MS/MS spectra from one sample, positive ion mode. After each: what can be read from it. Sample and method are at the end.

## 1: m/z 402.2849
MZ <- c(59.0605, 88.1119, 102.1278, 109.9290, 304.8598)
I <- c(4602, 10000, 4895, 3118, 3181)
Best ion formula, uncertain: C21H40NO6+. Confidence 0.68. The spectrum may be mixed. Observed at 15.2 min. Collision energy 30.
Peak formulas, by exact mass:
102.1278 = C6H16N+
88.1119 = C5H14N+

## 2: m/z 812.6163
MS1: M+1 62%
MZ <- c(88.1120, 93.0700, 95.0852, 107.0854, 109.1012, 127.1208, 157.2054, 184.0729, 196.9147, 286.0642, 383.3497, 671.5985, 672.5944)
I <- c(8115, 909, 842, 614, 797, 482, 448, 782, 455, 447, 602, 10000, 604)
Ion formula C46H87NO8P+; adduct and structure open. Observed at 17.2 min. Collision energy 30.

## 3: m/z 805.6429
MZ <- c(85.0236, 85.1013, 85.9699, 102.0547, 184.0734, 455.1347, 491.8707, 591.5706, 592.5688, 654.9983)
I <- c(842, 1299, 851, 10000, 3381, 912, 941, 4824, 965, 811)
Fragments with one fitting formula: 102.0547 C4H8NO2+, 85.1013 C6H13+. The spectrum may be mixed. Observed at 14.6 min. Collision energy 30.

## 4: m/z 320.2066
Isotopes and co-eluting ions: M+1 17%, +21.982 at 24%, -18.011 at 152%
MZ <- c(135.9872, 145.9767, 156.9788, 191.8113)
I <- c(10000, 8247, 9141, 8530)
Best ion formula, uncertain: C15H30NO6+. Another ion of the same compound would help confirm this. Much of the strong signal is not assigned to this ion. Observed at 19.5 min. Collision energy 30.

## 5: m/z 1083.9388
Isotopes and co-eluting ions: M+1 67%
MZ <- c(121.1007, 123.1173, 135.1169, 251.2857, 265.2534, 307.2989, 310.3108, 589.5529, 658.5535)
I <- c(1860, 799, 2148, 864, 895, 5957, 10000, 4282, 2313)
Fragments with one fitting formula: 135.1169 C10H15+, 121.1007 C9H13+. Observed at 20.4 min. Collision energy 30.

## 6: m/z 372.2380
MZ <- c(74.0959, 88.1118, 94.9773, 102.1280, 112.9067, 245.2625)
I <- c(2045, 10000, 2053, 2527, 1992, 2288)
Fragments with one fitting formula: 102.1280 C6H16N+, 88.1118 C5H14N+, 74.0959 C4H12N+. The spectrum may be mixed. Observed at 14.6 min. Collision energy 30.

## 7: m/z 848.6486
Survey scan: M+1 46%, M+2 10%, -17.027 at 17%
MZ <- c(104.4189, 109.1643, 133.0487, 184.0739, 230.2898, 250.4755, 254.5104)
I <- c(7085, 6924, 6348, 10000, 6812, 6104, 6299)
Best ion formula, uncertain: C45H91N3O9P+. Another ion of the same compound would help confirm this. Much of the strong signal is not assigned to this ion. Observed at 15.0 min. Collision energy 30.

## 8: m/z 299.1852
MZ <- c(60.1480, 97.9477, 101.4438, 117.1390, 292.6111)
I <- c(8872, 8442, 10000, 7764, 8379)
Best ion formula, uncertain: C16H27O5+. Another ion of the same compound would help confirm this. Much of the strong signal is not assigned to this ion. The spectrum may be mixed. Observed at 14.8 min. Collision energy 30.

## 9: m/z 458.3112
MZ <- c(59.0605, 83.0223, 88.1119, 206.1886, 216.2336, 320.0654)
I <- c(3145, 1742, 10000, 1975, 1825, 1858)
Fragments with one fitting formula: 88.1119 C5H14N+, 59.0605 C2H7N2+. The spectrum may be mixed. Observed at 19.5 min. Collision energy 30.

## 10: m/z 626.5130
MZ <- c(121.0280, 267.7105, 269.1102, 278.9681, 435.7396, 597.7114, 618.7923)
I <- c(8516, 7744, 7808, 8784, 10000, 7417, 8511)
Likely inorganic or metal-containing ion. Confidence 0.65. Observed at 16.4 min. Collision energy 30.

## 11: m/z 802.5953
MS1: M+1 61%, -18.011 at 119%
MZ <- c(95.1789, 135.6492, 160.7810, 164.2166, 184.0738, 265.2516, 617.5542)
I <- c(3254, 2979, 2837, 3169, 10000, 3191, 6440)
Tentatively the lipid PC 36:2;O (C44H84NO9P, [M+H]+). Observed at 15.3 min. Collision energy 30.

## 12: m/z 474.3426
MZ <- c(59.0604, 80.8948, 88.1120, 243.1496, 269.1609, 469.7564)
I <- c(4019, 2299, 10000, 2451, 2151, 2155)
Fragments with one fitting formula: 88.1120 C5H14N+, 59.0604 C2H7N2+. The spectrum may be mixed. Observed at 16.9 min. Collision energy 30.

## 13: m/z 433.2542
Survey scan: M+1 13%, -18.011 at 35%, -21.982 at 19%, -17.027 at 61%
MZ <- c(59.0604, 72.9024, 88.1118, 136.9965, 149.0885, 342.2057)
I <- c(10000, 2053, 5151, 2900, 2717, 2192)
Fragments with one fitting formula: 88.1118 C5H14N+, 59.0604 C2H7N2+. Observed at 16.2 min. Collision energy 30.

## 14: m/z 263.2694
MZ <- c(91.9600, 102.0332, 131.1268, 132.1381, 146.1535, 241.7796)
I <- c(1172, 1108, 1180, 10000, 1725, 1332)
Possibly a dimer of the ion at 132.1381. Fragments with one fitting formula: 146.1535 C8H20NO+, 132.1381 C7H18NO+. The spectrum may be mixed. Observed at 19.0 min. Collision energy 30.

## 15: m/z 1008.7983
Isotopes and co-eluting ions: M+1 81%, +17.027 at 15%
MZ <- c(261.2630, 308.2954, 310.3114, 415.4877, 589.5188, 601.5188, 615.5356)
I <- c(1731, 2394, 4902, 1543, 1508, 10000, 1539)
[M+H]+ of C59H110NO9P; a weak lead is CCC=CCC=CCC=CCCCCCCCC(=O)OCC(COP(=O)(O)OCCNC(=O)CCCCCCCCCCCCCCCCC)OC(=O)CCCCCCCCCCCCCCCCC or something close to it. Confidence 0.51. Observed at 19.6 min. Collision energy 30.
Peak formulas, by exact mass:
601.5188 = C39H69O4+
589.5188 = C38H69O4+

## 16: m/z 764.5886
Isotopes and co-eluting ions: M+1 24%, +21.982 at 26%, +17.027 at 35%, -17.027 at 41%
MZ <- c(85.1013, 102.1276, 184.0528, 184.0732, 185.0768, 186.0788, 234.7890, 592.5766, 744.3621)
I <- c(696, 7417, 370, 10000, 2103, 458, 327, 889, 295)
Fragments with one fitting formula: 102.1276 C6H16N+, 85.1013 C6H13+. Observed at 14.6 min. Collision energy 30.

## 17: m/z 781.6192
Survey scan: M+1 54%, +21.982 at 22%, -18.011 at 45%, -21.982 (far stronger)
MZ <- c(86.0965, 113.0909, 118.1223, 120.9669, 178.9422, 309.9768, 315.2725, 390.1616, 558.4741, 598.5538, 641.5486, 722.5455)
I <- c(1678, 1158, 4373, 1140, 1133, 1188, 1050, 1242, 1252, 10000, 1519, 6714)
Likely the lipid SM 38:1;O2 (C43H87N2O6P, [M+Na]+). Confidence 0.86. Observed at 15.1 min. Collision energy 30.
Peak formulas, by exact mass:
722.5455 = C40H78NNaO6P+
118.1223 = C6H16NO+
86.0965 = C5H12N+

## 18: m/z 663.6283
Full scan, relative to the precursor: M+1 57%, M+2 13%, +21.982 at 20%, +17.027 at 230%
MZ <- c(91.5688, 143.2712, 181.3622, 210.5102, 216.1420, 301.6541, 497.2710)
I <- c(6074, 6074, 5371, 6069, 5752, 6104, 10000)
Best ion formula, uncertain: C43H83O4+. Another ion of the same compound would help confirm this. Much of the strong signal is not assigned to this ion. Observed at 20.3 min. Collision energy 30.

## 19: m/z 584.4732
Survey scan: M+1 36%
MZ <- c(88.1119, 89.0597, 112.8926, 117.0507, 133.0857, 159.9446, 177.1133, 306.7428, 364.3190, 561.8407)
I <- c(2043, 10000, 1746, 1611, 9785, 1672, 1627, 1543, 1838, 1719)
Best ion formula, uncertain: C30H66NO9+. This scan alone may not settle the call. Confidence 0.70. Observed at 19.9 min. Collision energy 30.
Peak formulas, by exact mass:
133.0857 = C6H13O3+
89.0597 = C4H9O2+

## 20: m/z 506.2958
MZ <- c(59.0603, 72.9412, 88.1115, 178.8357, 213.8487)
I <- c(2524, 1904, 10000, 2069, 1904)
Fragments with one fitting formula: 88.1115 C5H14N+, 59.0603 C2H7N2+. The spectrum may be mixed. Observed at 17.5 min. Collision energy 30.

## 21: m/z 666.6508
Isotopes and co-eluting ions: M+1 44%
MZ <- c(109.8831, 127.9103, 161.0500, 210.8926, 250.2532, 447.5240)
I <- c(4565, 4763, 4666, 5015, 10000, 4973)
Likely inorganic or metal-containing ion. Confidence 0.65. Observed at 17.7 min. Collision energy 30.

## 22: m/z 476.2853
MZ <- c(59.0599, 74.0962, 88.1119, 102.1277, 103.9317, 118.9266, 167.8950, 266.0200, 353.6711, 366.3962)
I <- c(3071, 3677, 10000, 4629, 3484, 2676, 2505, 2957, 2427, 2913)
Candidate ion formulas, none certain: C23H42NO9+ (38% of fragment height). Fragments with one fitting formula: 102.1277 C6H16N+, 88.1119 C5H14N+, 74.0962 C4H12N+, 59.0599 C2H7N2+. The spectrum may be mixed. Observed at 17.9 min. Collision energy 30.

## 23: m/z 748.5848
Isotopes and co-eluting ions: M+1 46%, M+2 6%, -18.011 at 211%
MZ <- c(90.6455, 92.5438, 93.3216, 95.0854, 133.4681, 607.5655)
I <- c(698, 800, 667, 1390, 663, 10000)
Best ion formula, uncertain: C41H83NO8P+. Another ion of the same compound would help confirm this. Confidence 0.73. Observed at 16.9 min. Collision energy 30.
Peak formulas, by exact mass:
607.5655 = C39H75O4+
95.0854 = C7H11+

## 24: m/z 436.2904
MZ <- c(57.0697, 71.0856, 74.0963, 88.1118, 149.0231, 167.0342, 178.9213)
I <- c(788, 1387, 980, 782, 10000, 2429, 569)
Best ion formula, uncertain: C21H42NO8+. Another ion of the same compound would help confirm this. Confidence 0.77. The spectrum may be mixed. Observed at 18.3 min. Collision energy 30.
Peak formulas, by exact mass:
167.0342 = C8H7O4+
149.0231 = C8H5O3+
88.1118 = C5H14N+
74.0963 = C4H12N+
71.0856 = C5H11+
57.0697 = C4H9+

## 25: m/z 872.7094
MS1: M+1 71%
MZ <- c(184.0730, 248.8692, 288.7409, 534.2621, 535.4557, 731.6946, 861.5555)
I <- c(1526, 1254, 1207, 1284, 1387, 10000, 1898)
Best ion formula, uncertain: C50H99NO8P+. Observed at 19.9 min. Collision energy 30.

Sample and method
Organism: Caenorhabditis elegans
Mass spectrometer: Thermo Orbitrap ID-X Tribrid
Time: day 1 adult
Medium: NGM plates with OP50, 51 mM NaCl
Material: whole worms (day 1 adults)
Genotype: osm-8(dr170) mutant
Method: positive mode lipidomics, C18
Run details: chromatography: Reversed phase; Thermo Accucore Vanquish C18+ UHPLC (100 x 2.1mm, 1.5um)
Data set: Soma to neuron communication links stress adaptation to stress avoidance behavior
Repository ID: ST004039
